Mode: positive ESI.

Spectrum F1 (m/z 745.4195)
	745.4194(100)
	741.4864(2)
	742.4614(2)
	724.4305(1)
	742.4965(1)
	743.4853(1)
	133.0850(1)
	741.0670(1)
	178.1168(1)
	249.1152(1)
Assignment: Tentative composition C32H66NaO17+. A better scan would help confirm this. RT = 189 s

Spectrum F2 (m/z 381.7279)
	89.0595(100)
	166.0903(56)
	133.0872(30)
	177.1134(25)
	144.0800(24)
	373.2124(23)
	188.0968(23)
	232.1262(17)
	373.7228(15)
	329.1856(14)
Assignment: Low-mass fragments fit 144.0800 C10H10N+, 89.0595 C4H9O2+. Possible markers: 89.0595 (polyethylene glycol unit). RT = 190 s

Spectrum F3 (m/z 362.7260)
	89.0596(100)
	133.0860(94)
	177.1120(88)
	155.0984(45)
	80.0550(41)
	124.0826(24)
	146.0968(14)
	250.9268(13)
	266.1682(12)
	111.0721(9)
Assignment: Low-mass fragments fit 146.0968 C10H12N+, 133.0860 C6H13O3+, 89.0596 C4H9O2+. Possible markers: 133.0860 (polyethylene glycol unit), 89.0596 (polyethylene glycol unit). RT = 190 s

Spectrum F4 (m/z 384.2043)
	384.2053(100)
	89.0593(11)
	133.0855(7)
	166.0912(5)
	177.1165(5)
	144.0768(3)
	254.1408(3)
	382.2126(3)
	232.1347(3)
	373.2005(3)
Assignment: Low-mass fragments fit 89.0593 C4H9O2+. Possible markers: 89.0593 (polyethylene glycol unit). RT = 190 s

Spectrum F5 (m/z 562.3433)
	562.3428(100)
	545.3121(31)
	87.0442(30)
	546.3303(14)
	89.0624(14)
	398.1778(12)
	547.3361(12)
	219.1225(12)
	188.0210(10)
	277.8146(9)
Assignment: Tentative composition C24H52NO13+. A better scan would help confirm this. RT = 190 s

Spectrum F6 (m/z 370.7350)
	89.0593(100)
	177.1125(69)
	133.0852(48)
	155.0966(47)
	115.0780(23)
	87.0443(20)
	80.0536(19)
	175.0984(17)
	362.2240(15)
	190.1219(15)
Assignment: Low-mass fragments fit 89.0593 C4H9O2+, 87.0443 C4H7O2+. Possible markers: 89.0593 (polyethylene glycol unit). RT = 191 s

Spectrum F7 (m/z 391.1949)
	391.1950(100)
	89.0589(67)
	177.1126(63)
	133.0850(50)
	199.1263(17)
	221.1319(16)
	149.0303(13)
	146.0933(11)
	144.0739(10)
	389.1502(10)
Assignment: Low-mass fragments fit 89.0589 C4H9O2+. Possible markers: 89.0589 (polyethylene glycol unit). RT = 191 s

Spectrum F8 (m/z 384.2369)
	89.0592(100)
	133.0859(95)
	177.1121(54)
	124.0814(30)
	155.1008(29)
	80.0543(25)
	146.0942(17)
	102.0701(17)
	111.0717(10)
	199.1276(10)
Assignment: Tentative composition C20H34NO6+. A better scan would help confirm this. RT = 192 s.
Peak assignments: 177.1121: C8H17O4+ | 133.0859: C6H13O3+ | 89.0592: C4H9O2+

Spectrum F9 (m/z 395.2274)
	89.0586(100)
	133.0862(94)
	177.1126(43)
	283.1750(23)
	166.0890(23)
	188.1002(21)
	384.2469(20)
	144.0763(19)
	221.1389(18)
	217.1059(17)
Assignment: Tentative composition C18H35O9+. This ion alone may not settle the call. RT = 192 s.
Peak assignments: 283.1750: C12H27O7+ | 221.1389: C10H21O5+ | 217.1059: C10H17O5+ | 177.1126: C8H17O4+ | 133.0862: C6H13O3+ | 89.0586: C4H9O2+

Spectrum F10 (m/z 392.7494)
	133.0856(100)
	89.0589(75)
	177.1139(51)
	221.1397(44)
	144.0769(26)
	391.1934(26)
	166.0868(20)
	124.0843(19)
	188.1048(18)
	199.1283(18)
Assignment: Low-mass fragments fit 166.0868 C9H12NO2+, 89.0589 C4H9O2+. Possible markers: 89.0589 (polyethylene glycol unit). RT = 192 s

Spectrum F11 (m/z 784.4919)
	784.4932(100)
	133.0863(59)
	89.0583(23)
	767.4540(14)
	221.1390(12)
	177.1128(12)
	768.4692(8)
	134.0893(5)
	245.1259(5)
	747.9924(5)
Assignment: Likely HO-PEG17-OH, OCCOCCOCCOCCOCCOCCOCCOCCOCCOCCOCCOCCOCCOCCOCCOCCOCCO (C34H70O18, [M+NH4]+). Likely class: Organooxygen compounds. RT = 192 s.
Peak assignments: 784.4932: precursor | 221.1390: C10H21O5+ | 177.1128: C8H17O4+ | 133.0863: C6H13O3+
Candidates for C34H70O18 [M+NH4]+, with the chance of each: HO-PEG17-OH, OCCOCCOCCOCCOCCOCCOCCOCCOCCOCCOCCOCCOCCOCCOCCOCCOCCO (0.75) | not listed (0.25)

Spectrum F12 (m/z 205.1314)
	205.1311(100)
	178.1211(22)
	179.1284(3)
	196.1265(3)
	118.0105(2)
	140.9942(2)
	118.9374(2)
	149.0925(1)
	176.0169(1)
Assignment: Ion formula C10H18N2NaO+; adduct and structure open. A better scan would help confirm this. RT = 195 s

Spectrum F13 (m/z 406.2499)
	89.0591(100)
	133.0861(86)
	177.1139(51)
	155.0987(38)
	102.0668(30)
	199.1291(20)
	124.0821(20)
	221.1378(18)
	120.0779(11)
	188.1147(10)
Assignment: Low-mass fragments fit 133.0861 C6H13O3+, 89.0591 C4H9O2+. Possible markers: 133.0861 (polyethylene glycol unit), 89.0591 (polyethylene glycol unit). RT = 195 s

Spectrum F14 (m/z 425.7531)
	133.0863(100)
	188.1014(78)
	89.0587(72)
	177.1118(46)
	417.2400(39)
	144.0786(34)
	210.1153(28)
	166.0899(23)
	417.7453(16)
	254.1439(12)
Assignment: Low-mass fragments fit 133.0863 C6H13O3+, 89.0587 C4H9O2+. Possible markers: 133.0863 (polyethylene glycol unit), 89.0587 (polyethylene glycol unit). RT = 196 s

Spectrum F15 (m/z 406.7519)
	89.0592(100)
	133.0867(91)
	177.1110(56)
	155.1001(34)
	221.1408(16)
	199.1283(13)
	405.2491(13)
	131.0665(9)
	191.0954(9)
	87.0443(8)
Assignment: Low-mass fragments fit 133.0867 C6H13O3+, 89.0592 C4H9O2+, 87.0443 C4H7O2+. Possible markers: 133.0867 (polyethylene glycol unit), 89.0592 (polyethylene glycol unit). RT = 196 s

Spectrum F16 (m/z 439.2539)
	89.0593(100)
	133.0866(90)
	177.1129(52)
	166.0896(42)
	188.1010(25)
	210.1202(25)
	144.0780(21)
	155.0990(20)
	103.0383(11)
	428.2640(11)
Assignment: Low-mass fragments fit 133.0866 C6H13O3+, 103.0383 C4H7O3+, 89.0593 C4H9O2+. Possible markers: 133.0866 (polyethylene glycol unit), 89.0593 (polyethylene glycol unit). RT = 198 s

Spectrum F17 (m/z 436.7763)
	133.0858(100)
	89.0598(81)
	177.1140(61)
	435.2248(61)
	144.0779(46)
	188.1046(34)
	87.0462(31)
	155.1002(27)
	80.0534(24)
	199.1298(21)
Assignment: Low-mass fragments fit 89.0598 C4H9O2+. Possible markers: 89.0598 (polyethylene glycol unit). RT = 198 s

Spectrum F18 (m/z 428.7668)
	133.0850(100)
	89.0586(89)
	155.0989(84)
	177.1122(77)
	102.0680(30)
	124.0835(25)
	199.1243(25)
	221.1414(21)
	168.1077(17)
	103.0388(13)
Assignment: Low-mass fragments fit 103.0388 C4H7O3+, 89.0586 C4H9O2+. Possible markers: 89.0586 (polyethylene glycol unit). RT = 199 s

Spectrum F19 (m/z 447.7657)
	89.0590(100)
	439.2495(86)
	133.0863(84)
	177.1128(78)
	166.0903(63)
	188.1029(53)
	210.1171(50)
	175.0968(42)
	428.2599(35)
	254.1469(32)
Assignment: Low-mass fragments fit 133.0863 C6H13O3+, 89.0590 C4H9O2+. Possible markers: 133.0863 (polyethylene glycol unit), 89.0590 (polyethylene glycol unit). RT = 199 s

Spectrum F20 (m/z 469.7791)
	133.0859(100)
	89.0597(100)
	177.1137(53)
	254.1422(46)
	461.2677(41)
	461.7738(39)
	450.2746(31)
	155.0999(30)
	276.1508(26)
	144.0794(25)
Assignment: Low-mass fragments fit 133.0859 C6H13O3+, 89.0597 C4H9O2+. Possible markers: 133.0859 (polyethylene glycol unit), 89.0597 (polyethylene glycol unit). RT = 200 s

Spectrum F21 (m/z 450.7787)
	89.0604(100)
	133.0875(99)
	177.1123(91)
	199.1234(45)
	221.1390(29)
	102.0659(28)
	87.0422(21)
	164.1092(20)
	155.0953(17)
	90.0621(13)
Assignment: Low-mass fragments fit 89.0604 C4H9O2+. Possible markers: 89.0604 (polyethylene glycol unit). RT = 201 s

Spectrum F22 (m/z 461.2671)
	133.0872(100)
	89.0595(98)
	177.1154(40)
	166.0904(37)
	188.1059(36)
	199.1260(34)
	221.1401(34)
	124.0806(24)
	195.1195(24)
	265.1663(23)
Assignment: Low-mass fragments fit 89.0595 C4H9O2+. Possible markers: 89.0595 (polyethylene glycol unit). RT = 202 s

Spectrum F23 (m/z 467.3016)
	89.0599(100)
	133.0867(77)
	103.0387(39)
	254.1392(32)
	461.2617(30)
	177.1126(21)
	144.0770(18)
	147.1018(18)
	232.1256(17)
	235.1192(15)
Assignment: Tentative composition C26H43O7+. A better scan would help confirm this. RT = 202 s

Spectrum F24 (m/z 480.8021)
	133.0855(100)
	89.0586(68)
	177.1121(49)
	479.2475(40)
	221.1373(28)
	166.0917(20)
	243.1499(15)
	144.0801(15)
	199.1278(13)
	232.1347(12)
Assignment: Low-mass fragments fit 144.0801 C10H10N+, 89.0586 C4H9O2+. Possible markers: 89.0586 (polyethylene glycol unit). RT = 203 s

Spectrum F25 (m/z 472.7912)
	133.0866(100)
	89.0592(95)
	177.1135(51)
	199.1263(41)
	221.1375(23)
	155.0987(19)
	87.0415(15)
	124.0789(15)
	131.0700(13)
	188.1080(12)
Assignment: Low-mass fragments fit 133.0866 C6H13O3+, 89.0592 C4H9O2+. Possible markers: 133.0866 (polyethylene glycol unit), 89.0592 (polyethylene glycol unit). RT = 203 s

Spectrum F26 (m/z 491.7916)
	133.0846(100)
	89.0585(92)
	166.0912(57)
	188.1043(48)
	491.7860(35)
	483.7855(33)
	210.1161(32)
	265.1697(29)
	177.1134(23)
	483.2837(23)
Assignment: Low-mass fragments fit 89.0585 C4H9O2+. Possible markers: 89.0585 (polyethylene glycol unit). RT = 205 s

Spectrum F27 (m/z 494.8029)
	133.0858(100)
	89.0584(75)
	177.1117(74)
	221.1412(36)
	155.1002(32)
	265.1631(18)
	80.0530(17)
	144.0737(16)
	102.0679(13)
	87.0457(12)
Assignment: No confident match or formula. RT = 206 s

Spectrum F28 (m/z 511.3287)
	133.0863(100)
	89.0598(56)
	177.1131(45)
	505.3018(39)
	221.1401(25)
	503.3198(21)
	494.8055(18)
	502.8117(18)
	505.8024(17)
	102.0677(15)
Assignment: Tentative composition C28H47O8+. A better scan would help confirm this. RT = 206 s

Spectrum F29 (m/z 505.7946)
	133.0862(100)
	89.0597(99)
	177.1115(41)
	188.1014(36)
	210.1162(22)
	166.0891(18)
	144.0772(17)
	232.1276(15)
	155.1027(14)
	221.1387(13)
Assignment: Low-mass fragments fit 133.0862 C6H13O3+, 89.0597 C4H9O2+. Possible markers: 133.0862 (polyethylene glycol unit), 89.0597 (polyethylene glycol unit). RT = 206 s

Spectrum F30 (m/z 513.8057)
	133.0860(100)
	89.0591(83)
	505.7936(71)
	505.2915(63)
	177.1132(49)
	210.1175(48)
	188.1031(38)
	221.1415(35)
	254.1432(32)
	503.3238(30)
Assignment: Low-mass fragments fit 133.0860 C6H13O3+, 89.0591 C4H9O2+. Possible markers: 133.0860 (polyethylene glycol unit), 89.0591 (polyethylene glycol unit). RT = 206 s

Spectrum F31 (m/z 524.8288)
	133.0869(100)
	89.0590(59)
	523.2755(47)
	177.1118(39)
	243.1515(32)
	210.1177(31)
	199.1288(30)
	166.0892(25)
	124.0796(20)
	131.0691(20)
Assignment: Low-mass fragments fit 89.0590 C4H9O2+. Possible markers: 89.0590 (polyethylene glycol unit). RT = 208 s

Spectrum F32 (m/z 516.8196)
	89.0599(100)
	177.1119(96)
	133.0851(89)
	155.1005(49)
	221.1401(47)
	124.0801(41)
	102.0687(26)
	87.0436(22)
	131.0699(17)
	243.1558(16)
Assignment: Low-mass fragments fit 89.0599 C4H9O2+, 87.0436 C4H7O2+. Possible markers: 89.0599 (polyethylene glycol unit). RT = 208 s

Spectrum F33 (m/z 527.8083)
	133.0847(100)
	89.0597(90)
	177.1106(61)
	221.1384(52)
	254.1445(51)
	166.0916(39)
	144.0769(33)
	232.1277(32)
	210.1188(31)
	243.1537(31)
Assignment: Low-mass fragments fit 89.0597 C4H9O2+. Possible markers: 89.0597 (polyethylene glycol unit). RT = 209 s

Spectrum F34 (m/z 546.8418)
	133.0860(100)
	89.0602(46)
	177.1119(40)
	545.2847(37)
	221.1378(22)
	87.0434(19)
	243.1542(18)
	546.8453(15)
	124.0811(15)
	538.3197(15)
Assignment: Low-mass fragments fit 133.0860 C6H13O3+, 89.0602 C4H9O2+, 87.0434 C4H7O2+. Possible markers: 133.0860 (polyethylene glycol unit), 89.0602 (polyethylene glycol unit). RT = 210 s

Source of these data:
Sample origin: Homo sapiens
Instrument: maXis
Study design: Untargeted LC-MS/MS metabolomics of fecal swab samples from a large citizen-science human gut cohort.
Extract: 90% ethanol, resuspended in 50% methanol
Material: feces
Clinical group: unhealthy (not otherwise specified)
Study: AmericanGut3K dataset
